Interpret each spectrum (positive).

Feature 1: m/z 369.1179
145.101[30%] <C11H13+>;161.096[32%] <C11H13O+>;170.081[28%];173.096[41%] <C12H13O+>;175.075[36%] <C11H11O2+>;185.096[34%] <C13H13O+>;187.075[29%] <C12H11O2+>;189.091[38%] <C12H13O2+>;199.111[38%] <C14H15O+>;201.091[41%] <C13H13O2+>;203.070[30%] <C12H11O3+>;203.106[35%] <C13H15O2+>;215.107[55%] <C14H15O2+>;217.086[53%] <C13H13O3+>;227.107[31%] <C15H15O2+>;231.101[58%] <C14H15O3+>;241.086[33%] <C15H13O3+>;243.102[37%] <C15H15O3+>;245.079[44%];259.096[62%] <C15H15O4+>;259.132[29%];261.114[30%];277.108[48%] <C15H17O5+ (loss of C2H4O4)>;287.092[59%] <C16H15O5+ (loss of CH6O4)>;287.128[60%];305.103[92%] <C16H17O6+ (loss of CH2O2 + H2O)>;305.139[40%];315.123[41%];323.111[71%];333.098[75%];333.136[62%];334.131[41%];351.111[100%];351.151[62%];352.142[45%];369.119[99%] <C17H21O9+ precursor>
Assignment: Ion formula probably C17H21O9+. Estimated probability 0.68. RT = 202 s

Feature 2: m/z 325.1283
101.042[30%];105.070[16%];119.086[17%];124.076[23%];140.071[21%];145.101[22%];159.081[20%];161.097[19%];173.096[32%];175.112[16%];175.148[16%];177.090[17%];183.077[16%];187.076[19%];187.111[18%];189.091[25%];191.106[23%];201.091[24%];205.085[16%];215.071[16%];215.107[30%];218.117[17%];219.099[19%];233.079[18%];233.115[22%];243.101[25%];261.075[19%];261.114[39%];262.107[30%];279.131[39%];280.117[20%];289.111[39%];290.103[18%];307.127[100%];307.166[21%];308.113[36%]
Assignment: Ion formula probably C16H21O7+. Possibly formed in the source. RT = 202 s

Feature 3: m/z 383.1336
109.065[21%] <C7H9O+>;157.101[29%] <C12H13+>;159.081[25%] <C11H11O+>;163.075[21%] <C10H11O2+>;173.096[29%] <C12H13O+>;185.096[27%] <C13H13O+>;189.091[27%] <C12H13O2+>;199.112[21%] <C14H15O+>;201.090[23%] <C13H13O2+>;203.107[31%] <C13H15O2+>;211.112[25%] <C15H15O+>;213.092[30%] <C14H13O2+>;215.107[25%] <C14H15O2+>;217.086[26%] <C13H13O3+>;227.106[35%] <C15H15O2+>;229.122[31%] <C15H17O2+>;231.101[41%] <C14H15O3+>;245.080[21%] <C14H13O4+>;245.117[33%] <C15H17O3+>;255.102[26%] <C16H15O3+>;257.117[29%] <C16H17O3+>;259.096[38%] <C15H15O4+>;273.113[50%] <C16H17O4+>;283.097[25%] <C17H15O4+>;291.124[24%];301.108[63%] <C17H17O5+ (loss of CH6O4)>;301.145[24%];319.081[22%] <C16H15O7+ (loss of C2H8O2)>;319.120[63%];329.103[33%] <C18H17O6+ (loss of 3 H2O)>;337.134[33%];347.115[64%];348.112[22%];365.129[100%];366.117[27%];383.136[81%] <C18H23O9+ precursor>
Assignment: Ion C18H23O9+, likely [M+H]+ of C18H22O9; structure open. Estimated probability 0.88. RT = 203 s

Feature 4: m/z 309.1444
119.086[7%] <C9H11+>;124.076[9%] <C7H10NO+>;131.086[6%] <C10H11+>;140.107[12%] <C8H14NO+>;143.086[5%] <C11H11+>;145.101[5%] <C11H13+>;147.080[5%] <C10H11O+>;147.092[5%] <C9H11N2+>;157.102[7%] <C12H13+>;159.080[7%] <C11H11O+>;161.096[9%] <C11H13O+>;173.096[6%] <C12H13O+>;175.075[6%] <C11H11O2+>;175.112[10%] <C12H15O+>;189.091[8%] <C12H13O2+>;192.102[6%] <C11H14NO2+>;199.112[6%] <C14H15O+>;201.091[5%] <C13H13O2+>;203.069[6%];203.106[10%] <C13H15O2+>;217.084[9%];217.121[8%] <C14H17O2+ (loss of CH4N2O3)>;245.079[7%];245.120[10%];246.112[8%] <C14H16NO3+ (loss of CH5NO2)>;263.091[8%] <C14H15O5+ (loss of CH6N2)>;263.138[24%];264.123[8%] <C14H18NO4+ (loss of CH3NO)>;265.103[9%];273.116[8%];274.108[5%] <C15H16NO4+ (loss of H2O + NH3)>;291.093[9%];291.133[40%];291.173[8%];292.118[13%] <C15H18NO5+ (loss of NH3)>;309.144[100%] <C15H21N2O5+ precursor>
Assignment: Ion formula C15H21N2O5+; adduct and structure open. Estimated probability 0.99. RT = 209 s

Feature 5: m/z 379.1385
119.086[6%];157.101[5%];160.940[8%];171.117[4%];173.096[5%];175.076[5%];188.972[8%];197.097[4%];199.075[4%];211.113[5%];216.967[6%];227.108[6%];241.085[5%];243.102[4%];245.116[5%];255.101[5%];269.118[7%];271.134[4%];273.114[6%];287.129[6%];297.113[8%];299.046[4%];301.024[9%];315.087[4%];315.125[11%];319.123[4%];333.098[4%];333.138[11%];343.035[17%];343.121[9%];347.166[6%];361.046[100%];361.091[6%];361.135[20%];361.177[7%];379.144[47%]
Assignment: Ion formula C19H23O8+; adduct and structure open. This scan alone may not settle the call. RT = 210 s

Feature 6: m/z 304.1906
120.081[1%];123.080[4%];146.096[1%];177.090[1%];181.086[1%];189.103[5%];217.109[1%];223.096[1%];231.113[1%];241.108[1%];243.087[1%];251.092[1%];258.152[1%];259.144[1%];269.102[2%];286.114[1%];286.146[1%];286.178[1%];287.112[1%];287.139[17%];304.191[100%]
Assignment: Ion formula probably C18H26NO3+. This scan alone may not settle the call. RT = 213 s

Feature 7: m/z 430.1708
173.096[18%] <C12H13O+>;215.107[25%] <C14H15O2+>;229.087[19%] <C14H13O3+>;229.122[18%] <C15H17O2+>;231.101[17%] <C14H15O3+>;241.123[18%] <C16H17O2+>;243.101[23%];247.097[20%] <C14H15O4+>;259.097[20%];261.113[18%] <C15H17O4+>;271.097[28%] <C16H15O4+>;285.113[36%] <C17H17O4+>;289.107[31%] <C16H17O5+>;303.087[20%] <C16H15O6+>;303.123[38%] <C17H19O5+>;307.118[17%] <C16H19O6+>;313.107[33%] <C18H17O5+>;317.103[21%] <C17H17O6+>;321.096[18%] <C16H17O7+>;321.134[25%] <C17H21O6+>;331.118[82%] <C18H19O6+ (loss of CH9NO4)>;335.113[23%] <C17H19O7+ (loss of C2H9NO3)>;341.102[18%] <C19H17O6+ (loss of H11NO4)>;349.092[29%] <C17H17O8+ (loss of C2H11NO2)>;349.129[81%] <C18H21O7+ (loss of CH7NO3)>;359.113[51%] <C19H19O7+ (loss of H9NO3)>;359.150[22%];367.099[24%];367.141[40%];377.085[19%];377.124[92%] <C19H21O8+ (loss of 2 H2O + NH3)>;377.162[25%];389.122[17%];395.095[38%];395.136[100%];413.147[41%]
Assignment: Ion C19H28NO10+, likely [M+NH4]+ of C19H24O10; structure open. Estimated probability 0.97. RT = 214 s

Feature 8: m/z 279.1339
107.086[4%] <C8H11+>;119.086[4%] <C9H11+>;124.076[5%] <C7H10NO+>;131.086[4%] <C10H11+>;133.101[4%] <C10H13+>;138.091[4%] <C8H12NO+>;145.101[7%] <C11H13+>;147.081[4%] <C10H11O+>;149.024[4%] <C8H5O3+>;159.081[5%] <C11H11O+>;159.117[4%] <C12H15+>;173.096[7%] <C12H13O+>;176.107[3%] <C11H14NO+>;187.075[3%] <C12H11O2+ (loss of C2H8N2O2)>;187.111[6%] <C13H15O+ (loss of CH4N2O3)>;188.107[4%] <C12H14NO+ (loss of C2H5NO3)>;189.090[4%];190.123[4%] <C12H16NO+ (loss of C2H3NO3)>;191.105[5%];201.091[4%] <C13H13O2+ (loss of CH6N2O2)>;215.105[5%];216.102[4%] <C13H14NO2+ (loss of CH5NO2)>;219.057[34%];219.103[5%];229.097[8%] <C13H13N2O2+ (loss of CH6O2)>;233.082[4%] <C13H13O4+ (loss of CH6N2)>;233.129[9%] <C13H17N2O2+ (loss of CH2O2)>;234.113[9%] <C13H16NO3+ (loss of CH3NO)>;243.114[5%] <C14H15N2O2+ (loss of 2 H2O)>;244.098[4%];247.108[12%] <C13H15N2O3+ (loss of CH4O)>;261.086[5%];261.123[41%] <C14H17N2O3+ (loss of H2O)>;261.159[7%];262.108[7%] <C14H16NO4+ (loss of NH3)>;279.134[100%] <C14H19N2O4+ precursor>
Assignment: Ion C14H19N2O4+, likely [M+H]+ of C14H18N2O4; structure open. This scan alone may not settle the call. Estimated probability 0.75. RT = 217 s.
Chance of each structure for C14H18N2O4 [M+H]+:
alpha-ribazole, Cc1cc2ncn(C3OC(CO)C(O)C3O)c2cc1C 0.10
other 0.90

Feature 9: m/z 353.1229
143.086[20%] <C11H11+>;145.101[24%] <C11H13+>;157.101[28%] <C12H13+>;159.080[25%] <C11H11O+>;161.096[27%] <C11H13O+>;171.117[21%] <C13H15+>;173.096[34%] <C12H13O+>;175.112[22%] <C12H15O+>;185.096[21%] <C13H13O+>;187.075[24%] <C12H11O2+>;187.112[26%] <C13H15O+>;189.091[20%] <C12H13O2+>;197.096[20%] <C14H13O+>;199.112[28%] <C14H15O+>;201.091[37%] <C13H13O2+>;203.106[27%] <C13H15O2+>;215.106[36%] <C14H15O2+>;217.122[21%] <C14H17O2+>;227.107[22%] <C15H15O2+>;229.086[33%] <C14H13O3+>;229.121[26%];243.101[38%] <C15H15O3+>;245.117[22%] <C15H17O3+>;247.096[26%] <C14H15O4+>;261.113[34%];271.097[41%] <C16H15O4+ (loss of CH6O4)>;271.130[28%];289.108[68%] <C16H17O5+ (loss of CH2O2 + H2O)>;289.145[31%];307.121[43%];317.105[39%];317.140[34%];335.117[79%];335.157[50%];336.146[26%];353.125[100%] <C17H21O8+ precursor>
Assignment: Ion formula probably C17H21O8+. Estimated probability 0.60. RT = 217 s

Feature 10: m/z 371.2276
87.044[4%] <C4H7O2+>;89.060[100%] <C4H9O2+>;107.070[3%];133.086[53%] <C6H13O3+>;163.075[3%];173.096[4%];177.091[3%];177.112[13%] <C8H17O4+>;187.075[3%];189.091[3%];191.107[3%];199.112[3%];201.091[4%] <C13H13O2+>;203.107[3%];205.087[3%];215.107[5%];217.087[3%];217.123[3%];219.101[3%];229.086[3%];233.117[3%];243.102[5%];245.117[4%];247.096[3%];261.111[5%];271.097[3%];289.108[7%];307.119[7%];317.102[4%];317.139[3%];325.131[3%];335.113[6%];336.112[4%];353.121[7%];354.122[3%];371.229[3%] <C16H35O9+ precursor>
Assignment: [M+H]+ of C16H34O9; best candidate, uncertain: Octaethylene glycol, OCCOCCOCCOCCOCCOCCOCCOCCO. Estimated probability 0.64. RT = 218 s.
Chance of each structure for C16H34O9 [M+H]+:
Octaethylene glycol, OCCOCCOCCOCCOCCOCCOCCOCCO 0.64
other 0.36

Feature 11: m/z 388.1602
87.044[4%];89.060[100%] <C4H9O2+>;107.070[2%];131.070[2%];133.086[70%] <C6H13O3+>;177.112[21%] <C8H17O4+>;221.138[3%];239.149[2%];283.175[3%];289.108[1%];307.119[2%];325.130[1%];327.202[3%];335.114[2%];353.125[3%];371.135[1%];371.228[27%]
Assignment: Ion C17H26NO9+, likely [M+NH4]+ of C17H22O9; structure open. Estimated probability 0.87. RT = 218 s

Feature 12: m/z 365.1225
143.086[14%] <C11H11+>;145.101[10%] <C11H13+>;157.102[12%] <C12H13+>;171.117[10%] <C13H15+>;173.096[12%] <C12H13O+>;183.117[11%] <C14H15+>;185.096[11%] <C13H13O+>;187.112[10%] <C13H15O+>;199.112[14%] <C14H15O+>;201.091[12%] <C13H13O2+>;211.112[13%] <C15H15O+>;213.092[14%] <C14H13O2+>;213.128[11%] <C15H17O+>;215.106[11%] <C14H15O2+>;227.107[16%] <C15H15O2+>;229.122[15%] <C15H17O2+>;231.100[12%];241.123[12%] <C16H17O2+>;245.116[11%] <C15H17O3+>;255.102[19%] <C16H15O3+>;255.137[14%];257.116[12%] <C16H17O3+>;259.096[12%] <C15H15O4+>;273.113[21%] <C16H17O4+ (loss of C2H4O4)>;283.097[13%] <C17H15O4+ (loss of CH6O4)>;283.133[18%];301.109[26%];301.145[19%];319.121[26%];319.158[12%];329.104[16%];329.141[17%];347.117[47%];347.157[37%];348.148[10%];365.124[100%] <C18H21O8+ precursor>
Assignment: Ion formula probably C18H21O8+. Estimated probability 0.85. RT = 220 s

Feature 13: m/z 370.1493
159.081[19%] <C11H11O+>;159.117[14%] <C12H15+>;171.117[19%] <C13H15+>;189.091[15%] <C12H13O2+>;199.112[16%] <C14H15O+>;201.091[16%] <C13H13O2+>;201.127[15%] <C14H17O+>;215.107[25%] <C14H15O2+>;229.086[15%] <C14H13O3+>;229.122[14%] <C15H17O2+>;243.101[30%] <C15H15O3+>;245.118[20%] <C15H17O3+>;247.097[14%] <C14H15O4+>;260.129[15%];261.112[27%] <C15H17O4+>;271.098[27%];271.131[25%];288.127[26%];289.107[60%] <C16H17O5+ (loss of CH7NO3)>;289.144[21%];299.128[22%];306.100[21%];306.135[26%];307.118[53%] <C16H19O6+ (loss of CH5NO2)>;310.131[19%];317.103[51%] <C17H17O6+ (loss of 2 H2O + NH3)>;317.139[40%];334.131[40%];335.113[100%] <C17H19O7+ (loss of H2O + NH3)>;335.150[52%];352.099[25%];352.140[55%] <C17H22NO7+ (loss of H2O)>;352.178[17%];353.125[83%];353.166[31%];370.144[41%]
Assignment: Ion formula C17H24NO8+; adduct and structure open. This scan alone may not settle the call. Estimated probability 0.98. RT = 220 s

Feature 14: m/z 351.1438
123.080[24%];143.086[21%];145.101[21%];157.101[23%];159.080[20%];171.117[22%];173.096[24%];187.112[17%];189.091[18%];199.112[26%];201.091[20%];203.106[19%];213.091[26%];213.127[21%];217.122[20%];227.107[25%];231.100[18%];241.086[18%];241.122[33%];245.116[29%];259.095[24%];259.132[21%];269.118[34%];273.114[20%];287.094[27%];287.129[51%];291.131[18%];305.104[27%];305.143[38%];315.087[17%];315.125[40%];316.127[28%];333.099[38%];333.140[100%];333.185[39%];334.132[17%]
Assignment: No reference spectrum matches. No formula scored well. Neutral losses: C6H10O5 to 189.091. Small ions: 171.117 C13H15+, 157.101 C12H13+, 145.101 C11H13+, 143.086 C11H11+, 123.080 C8H11O+. RT = 224 s

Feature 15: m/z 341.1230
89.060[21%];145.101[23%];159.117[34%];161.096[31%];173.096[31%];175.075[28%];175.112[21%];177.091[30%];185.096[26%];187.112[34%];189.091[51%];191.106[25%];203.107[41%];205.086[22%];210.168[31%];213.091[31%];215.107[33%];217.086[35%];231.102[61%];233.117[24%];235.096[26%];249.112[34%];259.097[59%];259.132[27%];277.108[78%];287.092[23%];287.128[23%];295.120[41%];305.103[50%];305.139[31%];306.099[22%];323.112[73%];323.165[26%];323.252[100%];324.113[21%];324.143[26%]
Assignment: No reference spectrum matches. No formula scored well. Neutral losses: H2O to 323.112, 3 H2O to 287.092, CH2O2 + H2O to 277.108. Small ions: 145.101 C11H13+, 89.060 C4H9O2+. Often a marker: 89.060 (polyethylene glycol unit); isomers are possible. RT = 225 s

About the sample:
Source given for the study: environmental samples
MS platform: Q Exactive
Study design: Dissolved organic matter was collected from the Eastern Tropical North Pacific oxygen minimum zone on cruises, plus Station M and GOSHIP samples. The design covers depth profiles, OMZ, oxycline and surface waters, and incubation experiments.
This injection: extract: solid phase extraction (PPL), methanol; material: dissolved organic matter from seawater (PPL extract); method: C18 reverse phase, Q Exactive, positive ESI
Dataset: Lab ETNP 2017 and 2018
